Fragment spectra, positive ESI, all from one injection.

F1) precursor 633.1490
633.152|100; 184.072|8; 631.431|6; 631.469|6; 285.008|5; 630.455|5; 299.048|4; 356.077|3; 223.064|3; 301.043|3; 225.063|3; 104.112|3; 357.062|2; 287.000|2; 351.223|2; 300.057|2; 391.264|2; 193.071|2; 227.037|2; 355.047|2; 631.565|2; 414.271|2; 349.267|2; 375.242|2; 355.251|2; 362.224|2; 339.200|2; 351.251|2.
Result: Likely siloxane background ion. This scan alone may not settle the call. Observed at 486 s.

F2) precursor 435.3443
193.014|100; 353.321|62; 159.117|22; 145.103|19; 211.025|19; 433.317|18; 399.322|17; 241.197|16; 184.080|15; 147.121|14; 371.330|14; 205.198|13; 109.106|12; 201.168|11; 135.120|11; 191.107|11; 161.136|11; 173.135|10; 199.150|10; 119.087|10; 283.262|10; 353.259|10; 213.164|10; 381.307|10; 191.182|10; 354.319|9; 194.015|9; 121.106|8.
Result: Neutral losses: 2 H2O to 399.322, CH2O2 + H2O to 371.330. By mass alone: 159.117 C12H15+. Formula: undetermined. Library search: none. Observed at 453 s.

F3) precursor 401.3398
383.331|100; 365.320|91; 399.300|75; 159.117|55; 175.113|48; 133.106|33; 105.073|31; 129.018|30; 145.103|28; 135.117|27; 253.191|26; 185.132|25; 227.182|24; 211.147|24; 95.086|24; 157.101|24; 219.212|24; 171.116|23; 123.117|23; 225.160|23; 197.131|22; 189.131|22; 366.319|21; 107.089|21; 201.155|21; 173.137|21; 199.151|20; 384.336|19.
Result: The ion is C27H45O2+. Observed at 422 s.

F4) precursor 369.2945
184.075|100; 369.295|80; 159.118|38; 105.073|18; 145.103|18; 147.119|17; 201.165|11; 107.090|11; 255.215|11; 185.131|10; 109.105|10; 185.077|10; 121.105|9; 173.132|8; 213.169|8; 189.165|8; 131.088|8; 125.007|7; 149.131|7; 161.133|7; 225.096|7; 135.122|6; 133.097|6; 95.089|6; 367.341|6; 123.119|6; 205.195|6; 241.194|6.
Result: By mass alone: 161.133 C12H17+, 133.097 C5H13N2O2+. Formula: undetermined. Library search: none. Observed at 436 s.

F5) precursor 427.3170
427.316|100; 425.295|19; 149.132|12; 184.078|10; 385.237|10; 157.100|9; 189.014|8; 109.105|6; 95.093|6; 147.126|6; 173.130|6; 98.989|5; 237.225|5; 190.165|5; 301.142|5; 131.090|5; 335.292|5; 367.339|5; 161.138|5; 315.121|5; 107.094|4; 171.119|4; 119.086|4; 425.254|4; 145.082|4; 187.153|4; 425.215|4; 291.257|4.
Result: By mass alone: 157.100 C12H13+, 149.132 C11H17+, 119.086 C9H11+. Formula: undetermined. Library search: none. Observed at 466 s.

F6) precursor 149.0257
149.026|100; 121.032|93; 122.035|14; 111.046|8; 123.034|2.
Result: Neutral losses: CO to 121.032. Tentative formulas, best first: C5H9O3S+, score 0.22. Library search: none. Observed at 489 s.

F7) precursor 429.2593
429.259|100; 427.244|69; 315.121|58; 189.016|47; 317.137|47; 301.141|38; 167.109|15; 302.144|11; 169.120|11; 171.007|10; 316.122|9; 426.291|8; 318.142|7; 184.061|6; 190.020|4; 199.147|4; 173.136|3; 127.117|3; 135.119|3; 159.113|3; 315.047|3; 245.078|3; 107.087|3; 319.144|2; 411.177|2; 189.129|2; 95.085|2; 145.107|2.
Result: Ion C24H38NaO5+, likely [M+Na]+ of C24H38O5; structure open. Observed at 441 s.
Peak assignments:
- 169.120: C8H18NaO2+
- 189.016: C8H6NaO4+
- 301.141: C16H22NaO4+ (loss of C8H16O)
- 315.121: C16H20NaO5+ (loss of C8H18)
- 317.137: C16H22NaO5+ (loss of C8H16)
- 429.259: precursor

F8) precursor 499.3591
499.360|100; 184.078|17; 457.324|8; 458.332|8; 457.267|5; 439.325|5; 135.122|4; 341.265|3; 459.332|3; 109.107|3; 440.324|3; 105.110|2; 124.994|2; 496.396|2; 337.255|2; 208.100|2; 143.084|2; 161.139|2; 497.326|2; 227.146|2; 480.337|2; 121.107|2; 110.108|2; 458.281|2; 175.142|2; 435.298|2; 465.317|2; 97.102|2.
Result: By mass alone: 161.139 C6H17N4O+, 97.102 C7H13+. Formula: undetermined. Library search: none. Observed at 452 s.

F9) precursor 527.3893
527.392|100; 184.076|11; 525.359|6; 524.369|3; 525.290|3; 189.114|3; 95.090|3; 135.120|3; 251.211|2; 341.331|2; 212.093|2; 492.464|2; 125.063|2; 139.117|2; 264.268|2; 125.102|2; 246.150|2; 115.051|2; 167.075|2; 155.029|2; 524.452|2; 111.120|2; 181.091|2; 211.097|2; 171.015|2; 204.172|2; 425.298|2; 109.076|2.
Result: By mass alone: 109.076 C6H9N2+. Formula: undetermined. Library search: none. Observed at 483 s.

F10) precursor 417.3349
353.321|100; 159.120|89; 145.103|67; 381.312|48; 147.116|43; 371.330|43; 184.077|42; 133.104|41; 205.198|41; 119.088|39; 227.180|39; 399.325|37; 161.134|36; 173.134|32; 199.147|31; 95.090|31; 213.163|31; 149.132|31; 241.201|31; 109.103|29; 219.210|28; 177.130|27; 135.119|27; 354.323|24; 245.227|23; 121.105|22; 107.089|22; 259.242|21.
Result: Neutral losses: H2O to 399.325, CH2O2 to 371.330, CH2O2 + H2O to 353.321. By mass alone: 149.132 C11H17+, 147.116 C11H15+. Formula: undetermined. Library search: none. Observed at 451 s.

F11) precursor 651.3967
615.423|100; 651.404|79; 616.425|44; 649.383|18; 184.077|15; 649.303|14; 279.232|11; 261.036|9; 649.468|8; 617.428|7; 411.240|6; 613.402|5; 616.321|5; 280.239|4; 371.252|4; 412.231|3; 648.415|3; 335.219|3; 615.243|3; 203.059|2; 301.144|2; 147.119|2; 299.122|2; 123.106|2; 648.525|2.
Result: Ion C35H61ClNaO7+, likely [M+Na]+ of C35H61ClO7; structure open. This scan alone may not settle the call. Observed at 463 s.
Ranked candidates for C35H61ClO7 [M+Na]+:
- CCC(CCC(C)C1CCC2C3CC(Cl)C4(O)CC(OC5OC(CO)C(O)C(O)C5O)CCC4(C)C3CCC12C)C(C)C (0.33)
- something else (0.67)
Peak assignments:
- 279.232: C18H31O2+
- 411.240: C22H35O7+
- 615.423: C35H60NaO7+ (loss of HCl)
- 651.404: precursor

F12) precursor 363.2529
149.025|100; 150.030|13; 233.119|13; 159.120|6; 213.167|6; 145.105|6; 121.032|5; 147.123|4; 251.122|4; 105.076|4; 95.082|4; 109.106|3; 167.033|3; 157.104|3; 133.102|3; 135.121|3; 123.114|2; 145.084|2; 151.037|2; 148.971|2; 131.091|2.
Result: The ion is C22H35O4+. Some main peaks are unassigned, so the spectrum may be mixed. Observed at 468 s.

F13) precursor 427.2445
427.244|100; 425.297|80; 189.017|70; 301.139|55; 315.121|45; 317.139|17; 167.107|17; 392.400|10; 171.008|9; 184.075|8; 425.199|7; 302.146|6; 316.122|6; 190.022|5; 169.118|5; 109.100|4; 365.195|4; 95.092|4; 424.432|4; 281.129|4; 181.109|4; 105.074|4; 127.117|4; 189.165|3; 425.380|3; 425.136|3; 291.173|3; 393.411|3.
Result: The ion is C24H36NaO5+. Observed at 449 s.

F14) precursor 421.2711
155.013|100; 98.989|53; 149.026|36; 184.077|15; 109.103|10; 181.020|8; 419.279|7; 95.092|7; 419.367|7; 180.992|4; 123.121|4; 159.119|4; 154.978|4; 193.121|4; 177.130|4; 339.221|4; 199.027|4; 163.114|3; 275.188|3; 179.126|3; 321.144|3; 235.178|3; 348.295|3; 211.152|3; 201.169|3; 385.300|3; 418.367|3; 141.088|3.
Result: Best ion formula, uncertain: C21H42O6P+. This scan alone may not settle the call. Observed at 432 s.

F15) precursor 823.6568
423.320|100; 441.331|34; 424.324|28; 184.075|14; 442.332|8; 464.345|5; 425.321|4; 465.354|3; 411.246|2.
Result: The ion is C54H88NaO4+. This scan alone may not settle the call. Observed at 479 s.

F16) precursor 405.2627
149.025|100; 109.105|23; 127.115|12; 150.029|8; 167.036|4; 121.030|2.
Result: The ion is C24H37O5+. This ion alone may not settle the call. Some main peaks are unassigned, so the spectrum may be mixed. Observed at 427 s.

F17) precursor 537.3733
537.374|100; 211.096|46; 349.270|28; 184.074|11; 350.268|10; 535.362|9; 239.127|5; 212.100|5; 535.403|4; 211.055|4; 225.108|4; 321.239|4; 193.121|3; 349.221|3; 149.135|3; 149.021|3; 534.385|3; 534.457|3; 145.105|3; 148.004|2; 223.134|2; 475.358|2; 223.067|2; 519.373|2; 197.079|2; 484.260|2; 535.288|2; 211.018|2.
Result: Tentative formulas, best first: C26H53N2O9+, score 0.11. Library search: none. Observed at 462 s.

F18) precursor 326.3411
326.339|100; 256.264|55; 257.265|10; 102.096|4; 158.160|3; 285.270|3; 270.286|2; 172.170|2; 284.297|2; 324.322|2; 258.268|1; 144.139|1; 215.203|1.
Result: Tentative formulas, best first: C21H44NO+, score 0.13. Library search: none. Observed at 481 s.

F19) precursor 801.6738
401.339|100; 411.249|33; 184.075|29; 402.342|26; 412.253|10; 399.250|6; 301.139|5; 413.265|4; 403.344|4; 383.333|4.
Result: Ion C54H89O4+, likely [2M+H]+ of C27H44O2; structure open. This ion alone may not settle the call. Observed at 481 s.
Peak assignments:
- 401.339: C27H45O2+

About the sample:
Source given for the study: animalia
Mass spectrometer: maXis
Preparation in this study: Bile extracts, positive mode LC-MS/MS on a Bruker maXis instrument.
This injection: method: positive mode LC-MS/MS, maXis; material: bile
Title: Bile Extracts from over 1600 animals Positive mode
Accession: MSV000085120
